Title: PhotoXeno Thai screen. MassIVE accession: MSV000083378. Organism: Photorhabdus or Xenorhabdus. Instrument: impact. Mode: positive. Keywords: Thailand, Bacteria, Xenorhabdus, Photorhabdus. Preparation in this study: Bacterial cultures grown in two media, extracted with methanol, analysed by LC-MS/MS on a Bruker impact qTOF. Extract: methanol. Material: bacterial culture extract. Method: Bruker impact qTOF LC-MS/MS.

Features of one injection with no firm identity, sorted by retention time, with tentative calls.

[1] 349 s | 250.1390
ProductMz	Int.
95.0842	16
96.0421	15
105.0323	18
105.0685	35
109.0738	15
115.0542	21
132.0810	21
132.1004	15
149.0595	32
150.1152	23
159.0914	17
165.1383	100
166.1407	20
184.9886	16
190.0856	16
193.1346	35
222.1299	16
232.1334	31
Best ion formula, uncertain: C14H20NO3+. This scan alone may not settle the call. Some main peaks are unassigned, so the spectrum may be mixed.

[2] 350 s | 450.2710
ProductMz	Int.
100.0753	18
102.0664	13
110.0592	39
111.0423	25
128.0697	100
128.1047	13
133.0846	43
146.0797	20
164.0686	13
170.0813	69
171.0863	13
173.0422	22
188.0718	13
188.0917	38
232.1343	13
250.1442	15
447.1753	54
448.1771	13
Fragments with one fitting formula: 146.0797 C6H12NO3+.

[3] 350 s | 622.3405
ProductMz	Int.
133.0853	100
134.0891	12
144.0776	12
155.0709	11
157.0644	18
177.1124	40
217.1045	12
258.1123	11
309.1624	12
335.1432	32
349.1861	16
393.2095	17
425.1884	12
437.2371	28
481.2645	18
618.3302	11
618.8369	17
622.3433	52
Ranked ion formulas (unconfirmed): C29H52NO13+ (score 0.10, explains 87%).

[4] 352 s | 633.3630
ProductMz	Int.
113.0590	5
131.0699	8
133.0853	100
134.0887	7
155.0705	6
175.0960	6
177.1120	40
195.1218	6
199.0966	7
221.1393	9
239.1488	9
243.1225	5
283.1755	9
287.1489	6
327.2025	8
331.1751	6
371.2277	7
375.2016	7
Best ion formula, uncertain: C28H57O15+. This scan alone may not settle the call.
Structure candidates for C28H56O15 [M+H]+, most likely first: COC(=O)CCOCCOCCOCCOCCOCCOCCOCCOCCOCCOCCOCCOCCO (27%) | CC(=O)OCCOCCOCCOCCOCCOCCOCCOCCOCCOCCOCCOCCOCCO (7%) | not listed (66%)

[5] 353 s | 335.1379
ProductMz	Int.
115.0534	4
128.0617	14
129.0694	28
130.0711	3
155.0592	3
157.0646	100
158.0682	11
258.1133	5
Ranked ion formulas (unconfirmed): C20H19N2O3+ (score 0.29, explains 100%).

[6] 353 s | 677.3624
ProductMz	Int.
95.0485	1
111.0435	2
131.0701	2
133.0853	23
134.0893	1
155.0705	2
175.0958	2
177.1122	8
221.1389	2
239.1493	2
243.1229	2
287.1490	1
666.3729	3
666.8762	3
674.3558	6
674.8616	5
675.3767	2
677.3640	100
Ranked ion formulas (unconfirmed): C40H53O9+ (score 0.09, explains 68%).

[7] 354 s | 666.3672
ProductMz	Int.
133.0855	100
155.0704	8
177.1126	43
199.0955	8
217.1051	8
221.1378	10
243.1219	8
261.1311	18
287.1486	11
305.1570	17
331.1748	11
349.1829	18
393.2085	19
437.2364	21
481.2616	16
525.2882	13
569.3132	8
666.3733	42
Ranked ion formulas (unconfirmed): C31H56NO14+ (score 0.18, explains 97%).

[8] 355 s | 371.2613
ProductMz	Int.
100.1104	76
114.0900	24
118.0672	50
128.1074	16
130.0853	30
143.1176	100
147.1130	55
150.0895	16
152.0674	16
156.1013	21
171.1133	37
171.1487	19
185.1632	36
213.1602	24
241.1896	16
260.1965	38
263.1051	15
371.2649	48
Fragments with one fitting formula: 100.1104 C6H14N+. Ranked ion formulas (unconfirmed): C18H35N4O4+ (score 0.13, explains 86%).
